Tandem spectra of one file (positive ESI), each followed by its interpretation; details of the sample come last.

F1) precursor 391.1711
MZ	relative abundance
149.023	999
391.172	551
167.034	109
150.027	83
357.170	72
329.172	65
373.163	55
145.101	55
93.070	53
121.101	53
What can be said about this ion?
Small ions: 93.070 C7H9+. No formula scored well. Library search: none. Elutes at 7.4 min.

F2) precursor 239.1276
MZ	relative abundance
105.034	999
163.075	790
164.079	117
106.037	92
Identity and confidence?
No formula scored well. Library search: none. Elutes at 7.3 min.

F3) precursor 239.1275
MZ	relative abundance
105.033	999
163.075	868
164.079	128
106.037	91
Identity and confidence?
No formula scored well. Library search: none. Elutes at 7.5 min.

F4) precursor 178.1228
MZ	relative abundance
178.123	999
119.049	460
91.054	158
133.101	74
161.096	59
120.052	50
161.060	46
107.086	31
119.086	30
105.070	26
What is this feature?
Small ions: 133.101 C10H13+, 119.086 C9H11+, 107.086 C8H11+, 105.070 C8H9+, 91.054 C7H7+. No formula scored well. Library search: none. Elutes at 7.6 min.

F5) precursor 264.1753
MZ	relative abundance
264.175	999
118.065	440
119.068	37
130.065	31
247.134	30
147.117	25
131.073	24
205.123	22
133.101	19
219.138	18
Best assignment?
Small ions: 130.065 C9H8N+, 118.065 C8H8N+. No formula scored well. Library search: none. Elutes at 7.6 min.

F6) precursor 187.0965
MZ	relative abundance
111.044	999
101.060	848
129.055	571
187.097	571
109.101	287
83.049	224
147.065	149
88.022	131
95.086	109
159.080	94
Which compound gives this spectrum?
Small ions: 109.101 C8H13+, 95.086 C7H11+. No formula scored well. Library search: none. Elutes at 7.2 min.

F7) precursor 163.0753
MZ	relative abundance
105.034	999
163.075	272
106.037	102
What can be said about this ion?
No formula scored well. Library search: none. Elutes at 7.3 min.

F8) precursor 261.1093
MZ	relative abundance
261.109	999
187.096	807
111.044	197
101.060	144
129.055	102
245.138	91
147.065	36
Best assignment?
No formula scored well. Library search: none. Elutes at 7.3 min.

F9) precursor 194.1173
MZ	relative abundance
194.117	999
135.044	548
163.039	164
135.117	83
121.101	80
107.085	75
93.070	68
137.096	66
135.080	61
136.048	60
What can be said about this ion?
Small ions: 121.101 C9H13+, 107.085 C8H11+, 93.070 C7H9+. No formula scored well. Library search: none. Elutes at 7.3 min.

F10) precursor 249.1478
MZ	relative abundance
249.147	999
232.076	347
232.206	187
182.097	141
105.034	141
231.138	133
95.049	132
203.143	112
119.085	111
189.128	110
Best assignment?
Small ions: 119.085 C9H11+. No formula scored well. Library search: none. Elutes at 7.5 min.

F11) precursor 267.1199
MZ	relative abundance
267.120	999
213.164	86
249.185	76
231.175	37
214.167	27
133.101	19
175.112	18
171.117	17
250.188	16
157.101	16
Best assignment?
Small ions: 157.101 C12H13+. No formula scored well. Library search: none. Elutes at 7.3 min.

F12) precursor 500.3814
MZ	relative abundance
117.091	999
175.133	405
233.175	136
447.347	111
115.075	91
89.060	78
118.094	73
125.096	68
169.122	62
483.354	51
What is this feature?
Small ions: 89.060 C4H9O2+. No formula scored well. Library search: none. Elutes at 7.6 min.

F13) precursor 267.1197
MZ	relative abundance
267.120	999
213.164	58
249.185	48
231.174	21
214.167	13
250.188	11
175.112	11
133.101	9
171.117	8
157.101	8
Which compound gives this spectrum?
Small ions: 157.101 C12H13+. No formula scored well. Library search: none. Elutes at 7.4 min.

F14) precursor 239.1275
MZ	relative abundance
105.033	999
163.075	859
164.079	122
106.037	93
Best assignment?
No formula scored well. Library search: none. Elutes at 7.6 min.

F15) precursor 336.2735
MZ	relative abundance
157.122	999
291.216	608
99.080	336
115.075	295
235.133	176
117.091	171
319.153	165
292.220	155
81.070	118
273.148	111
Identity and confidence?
Small ions: 81.070 C6H9+. No formula scored well. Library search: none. Elutes at 7.3 min.

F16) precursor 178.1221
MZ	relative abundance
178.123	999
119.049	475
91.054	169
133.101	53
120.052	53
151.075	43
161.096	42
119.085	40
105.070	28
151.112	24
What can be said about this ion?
Small ions: 133.101 C10H13+, 105.070 C8H9+, 91.054 C7H7+. No formula scored well. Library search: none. Elutes at 7.3 min.

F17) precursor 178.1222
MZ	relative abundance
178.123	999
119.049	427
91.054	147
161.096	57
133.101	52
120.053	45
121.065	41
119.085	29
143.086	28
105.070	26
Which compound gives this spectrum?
Small ions: 133.101 C10H13+, 105.070 C8H9+, 91.054 C7H7+. No formula scored well. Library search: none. Elutes at 7.5 min.

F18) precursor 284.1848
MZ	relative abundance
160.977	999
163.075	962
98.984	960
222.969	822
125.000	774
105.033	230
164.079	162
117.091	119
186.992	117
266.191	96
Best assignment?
No formula scored well. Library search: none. Elutes at 7.5 min.

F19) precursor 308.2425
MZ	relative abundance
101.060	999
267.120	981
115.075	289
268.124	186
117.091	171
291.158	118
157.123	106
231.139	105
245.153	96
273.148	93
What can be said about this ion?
No formula scored well. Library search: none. Elutes at 7.4 min.

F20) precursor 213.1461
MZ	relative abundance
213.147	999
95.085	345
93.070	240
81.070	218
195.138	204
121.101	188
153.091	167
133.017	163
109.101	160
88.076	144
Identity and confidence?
No formula scored well. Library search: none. Elutes at 7.4 min.

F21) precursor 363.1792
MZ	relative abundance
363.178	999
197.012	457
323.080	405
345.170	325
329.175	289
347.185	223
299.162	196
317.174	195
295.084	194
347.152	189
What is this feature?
No formula scored well. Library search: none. Elutes at 7.5 min.

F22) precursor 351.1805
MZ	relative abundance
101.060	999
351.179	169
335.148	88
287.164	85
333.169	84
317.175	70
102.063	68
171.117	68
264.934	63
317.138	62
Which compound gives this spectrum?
Small ions: 171.117 C13H15+. No formula scored well. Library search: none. Elutes at 7.1 min.

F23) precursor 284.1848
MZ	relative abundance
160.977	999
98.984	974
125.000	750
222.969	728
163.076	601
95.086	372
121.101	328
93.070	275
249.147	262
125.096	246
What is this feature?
Small ions: 121.101 C9H13+, 95.086 C7H11+, 93.070 C7H9+. No formula scored well. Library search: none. Elutes at 7.3 min.

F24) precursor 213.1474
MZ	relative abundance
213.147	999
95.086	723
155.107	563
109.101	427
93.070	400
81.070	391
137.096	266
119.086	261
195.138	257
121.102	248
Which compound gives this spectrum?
Small ions: 121.102 C9H13+, 109.101 C8H13+, 95.086 C7H11+, 93.070 C7H9+, 81.070 C6H9+. No formula scored well. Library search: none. Elutes at 7.6 min.

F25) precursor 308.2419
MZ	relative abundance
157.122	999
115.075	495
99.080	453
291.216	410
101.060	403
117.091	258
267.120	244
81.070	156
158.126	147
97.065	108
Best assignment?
Small ions: 81.070 C6H9+. No formula scored well. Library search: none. Elutes at 7.3 min.

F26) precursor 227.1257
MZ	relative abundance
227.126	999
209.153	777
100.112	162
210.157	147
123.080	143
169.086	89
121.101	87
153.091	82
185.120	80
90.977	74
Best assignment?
Small ions: 121.101 C9H13+. No formula scored well. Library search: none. Elutes at 7.1 min.

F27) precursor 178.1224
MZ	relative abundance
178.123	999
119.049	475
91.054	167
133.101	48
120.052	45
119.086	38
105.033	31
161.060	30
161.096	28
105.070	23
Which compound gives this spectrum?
Small ions: 133.101 C10H13+, 119.086 C9H11+, 91.054 C7H7+. No formula scored well. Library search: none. Elutes at 7.1 min.

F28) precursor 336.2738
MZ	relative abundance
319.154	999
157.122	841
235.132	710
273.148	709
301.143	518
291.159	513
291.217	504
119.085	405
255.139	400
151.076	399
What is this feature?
No formula scored well. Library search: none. Elutes at 7.2 min.

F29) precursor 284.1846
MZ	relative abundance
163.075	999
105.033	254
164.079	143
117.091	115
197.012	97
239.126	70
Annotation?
No formula scored well. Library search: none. Elutes at 7.5 min.

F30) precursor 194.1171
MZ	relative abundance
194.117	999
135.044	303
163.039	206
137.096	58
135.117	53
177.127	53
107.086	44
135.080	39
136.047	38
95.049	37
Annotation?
Small ions: 135.117 C10H15+, 107.086 C8H11+. No formula scored well. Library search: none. Elutes at 7.1 min.

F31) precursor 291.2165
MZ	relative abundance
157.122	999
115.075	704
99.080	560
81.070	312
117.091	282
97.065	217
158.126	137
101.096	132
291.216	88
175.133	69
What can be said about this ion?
Small ions: 81.070 C6H9+. No formula scored well. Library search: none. Elutes at 7.3 min.

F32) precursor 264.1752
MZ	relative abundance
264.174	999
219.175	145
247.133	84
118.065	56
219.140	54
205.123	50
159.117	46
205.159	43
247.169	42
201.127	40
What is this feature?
Small ions: 159.117 C12H15+, 118.065 C8H8N+. No formula scored well. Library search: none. Elutes at 7.2 min.

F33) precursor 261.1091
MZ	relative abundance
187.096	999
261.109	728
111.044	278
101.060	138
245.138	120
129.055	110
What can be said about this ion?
No formula scored well. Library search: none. Elutes at 7.4 min.

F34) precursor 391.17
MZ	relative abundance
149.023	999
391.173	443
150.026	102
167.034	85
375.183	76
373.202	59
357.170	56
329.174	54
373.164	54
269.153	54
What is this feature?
No formula scored well. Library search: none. Elutes at 7.2 min.

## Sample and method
Source given for the study: environmental samples
MS platform: Q Exactive
Preparation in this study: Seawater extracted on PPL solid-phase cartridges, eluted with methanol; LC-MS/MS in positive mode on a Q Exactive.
This injection: method: positive mode; extract: PPL solid-phase extraction; material: seawater dissolved organic matter
Data set: Marine DOM Hawaii K-Bay Survey
